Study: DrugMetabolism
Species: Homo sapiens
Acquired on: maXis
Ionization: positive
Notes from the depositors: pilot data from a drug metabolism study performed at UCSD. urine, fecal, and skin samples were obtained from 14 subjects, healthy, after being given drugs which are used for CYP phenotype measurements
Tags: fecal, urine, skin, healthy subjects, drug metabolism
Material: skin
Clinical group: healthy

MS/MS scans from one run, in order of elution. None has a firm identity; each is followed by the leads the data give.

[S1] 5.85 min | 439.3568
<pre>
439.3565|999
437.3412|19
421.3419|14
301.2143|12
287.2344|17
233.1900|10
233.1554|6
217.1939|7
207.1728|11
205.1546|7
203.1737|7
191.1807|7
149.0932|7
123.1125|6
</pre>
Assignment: The ion is C30H47O2+. Confidence 0.91.
Chance of each structure: Olean-12-ene-3,11-dione, CC1(C)CCC2(C)CCC3(C)C(=CC(=O)C4C5(C)CCC(=O)C(C)(C)C5CCC43C)C2C1 as [M+H]+, p=0.26 | Microfokienoxane b, CC1CCC23CCC4(C)C5(C)CCC6C(C)(CO)C(O)CCC6(C)C5C=CC4(OC2)C3C1C as [M+H-H2O]+, p=0.03 | other, p=0.71
Annotated peaks: m/z 207.1728 C14H23O+ | m/z 217.1939 C16H25+ | m/z 233.1900 C16H25O+ | m/z 287.2344 C20H31O+ | m/z 301.2143 C20H29O2+ | m/z 421.3419 C30H45O+ loss of H2O | m/z 439.3565 precursor

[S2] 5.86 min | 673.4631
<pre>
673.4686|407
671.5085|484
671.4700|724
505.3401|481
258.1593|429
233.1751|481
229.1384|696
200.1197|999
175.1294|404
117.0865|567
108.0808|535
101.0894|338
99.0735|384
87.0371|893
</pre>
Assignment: Low-mass fragments fit 108.0808 C7H10N+. No confident formula. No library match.

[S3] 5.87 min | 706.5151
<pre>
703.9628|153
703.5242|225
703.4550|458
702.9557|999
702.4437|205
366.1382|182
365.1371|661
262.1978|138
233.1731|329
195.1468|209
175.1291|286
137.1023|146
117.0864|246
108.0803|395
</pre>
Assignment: Tentative composition C41H73NO6P+. This ion alone may not settle the call. Some main peaks are unassigned, so the spectrum may be mixed.

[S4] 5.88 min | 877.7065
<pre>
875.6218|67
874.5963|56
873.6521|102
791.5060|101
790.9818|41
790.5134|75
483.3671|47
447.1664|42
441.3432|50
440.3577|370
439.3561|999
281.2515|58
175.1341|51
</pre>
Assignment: Tentative composition C60H93O4+. This ion alone may not settle the call. Confidence 0.63.
Annotated peaks: m/z 439.3561 C30H47O2+

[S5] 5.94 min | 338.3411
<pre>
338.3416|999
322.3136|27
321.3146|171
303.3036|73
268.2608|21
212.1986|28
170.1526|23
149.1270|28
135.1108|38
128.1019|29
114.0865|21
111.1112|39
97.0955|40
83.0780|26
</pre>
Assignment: A weak lead: FA 22:1 amide, C22H43NO, [M+H]+. Confidence 0.57.
Annotated peaks: m/z 170.1526 C10H20NO+ | m/z 212.1986 C13H26NO+ | m/z 268.2608 C17H34NO+ loss of C5H10 | m/z 303.3036 C22H39+ loss of H2O + NH3 | m/z 321.3146 C22H41O+ loss of NH3 | m/z 338.3416 precursor

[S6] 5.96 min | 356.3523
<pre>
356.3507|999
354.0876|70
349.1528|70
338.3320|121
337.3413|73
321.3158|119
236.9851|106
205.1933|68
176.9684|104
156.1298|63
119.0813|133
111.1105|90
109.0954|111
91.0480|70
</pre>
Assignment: Tentative composition C22H46NO2+.

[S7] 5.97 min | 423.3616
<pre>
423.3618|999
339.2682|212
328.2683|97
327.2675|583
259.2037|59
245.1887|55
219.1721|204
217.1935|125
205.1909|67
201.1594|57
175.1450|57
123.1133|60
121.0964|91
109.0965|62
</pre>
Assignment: C30H47O+; most likely C30H46O as [M+H]+. No structure assigned. Confidence 0.84.
Annotated peaks: m/z 217.1935 C16H25+ | m/z 219.1721 C15H23O+ | m/z 245.1887 C17H25O+ | m/z 259.2037 C18H27O+ | m/z 327.2675 C23H35O+ loss of C7H12 | m/z 339.2682 C24H35O+ loss of C6H12 | m/z 423.3618 precursor

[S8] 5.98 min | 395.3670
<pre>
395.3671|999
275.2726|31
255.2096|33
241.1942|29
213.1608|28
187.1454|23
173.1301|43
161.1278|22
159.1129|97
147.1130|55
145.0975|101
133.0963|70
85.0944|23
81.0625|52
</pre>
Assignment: Tentative composition C29H47+. A better scan would help confirm this.

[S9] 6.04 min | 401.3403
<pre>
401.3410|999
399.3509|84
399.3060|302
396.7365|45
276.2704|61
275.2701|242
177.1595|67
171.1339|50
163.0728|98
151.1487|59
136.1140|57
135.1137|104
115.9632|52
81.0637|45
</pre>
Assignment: Tentative composition C27H45O2+.

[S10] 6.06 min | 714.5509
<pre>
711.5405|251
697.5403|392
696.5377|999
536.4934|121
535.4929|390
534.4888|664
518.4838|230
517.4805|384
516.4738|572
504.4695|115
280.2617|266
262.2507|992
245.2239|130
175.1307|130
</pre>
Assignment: A weak lead: HexCer 34:2;O3, C40H75NO9, [M+H]+. Confidence 0.59.
Annotated peaks: m/z 175.1307 C9H19O3+ | m/z 245.2239 C18H29+ | m/z 262.2507 C18H32N+ | m/z 280.2617 C18H34NO+ | m/z 516.4738 C34H62NO2+ | m/z 517.4805 C31H65O5+ | m/z 534.4888 C34H64NO3+ | m/z 696.5377 C40H74NO8+ loss of H2O

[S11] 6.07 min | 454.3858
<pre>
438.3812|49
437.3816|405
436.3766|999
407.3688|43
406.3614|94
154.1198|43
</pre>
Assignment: Losses from the precursor: H2O to 436.3766. Candidate ion formulas, none certain: C27H52NO4+ (54% of fragment height). Top candidate: [M+H]+ of C27H51NO4. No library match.

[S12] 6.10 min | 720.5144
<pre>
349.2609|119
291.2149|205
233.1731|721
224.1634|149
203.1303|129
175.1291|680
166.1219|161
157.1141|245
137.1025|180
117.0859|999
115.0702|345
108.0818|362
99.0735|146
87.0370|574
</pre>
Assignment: Low-mass fragments fit 108.0818 C7H10N+. No confident formula. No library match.

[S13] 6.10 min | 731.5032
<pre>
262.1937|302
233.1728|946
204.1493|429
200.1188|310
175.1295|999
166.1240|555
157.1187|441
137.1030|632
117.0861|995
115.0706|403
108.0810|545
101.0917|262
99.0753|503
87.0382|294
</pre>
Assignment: Tentative composition C41H73NaO7P+. This ion alone may not settle the call. Some main peaks are unassigned, so the spectrum may be mixed.

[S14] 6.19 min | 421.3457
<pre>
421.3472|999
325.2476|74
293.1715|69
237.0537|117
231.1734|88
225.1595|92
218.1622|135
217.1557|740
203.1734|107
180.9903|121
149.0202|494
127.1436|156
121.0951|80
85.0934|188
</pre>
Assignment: Tentative composition C30H45O+. A better scan would help confirm this.

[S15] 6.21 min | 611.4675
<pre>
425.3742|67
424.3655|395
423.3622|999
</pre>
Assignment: C39H63O5+; most likely C39H62O5 as [M+H]+. No structure assigned. Likely class: Prenol lipids. Confidence 0.88.
Annotated peaks: m/z 423.3622 C30H47O+ | m/z 425.3742 C30H49O+
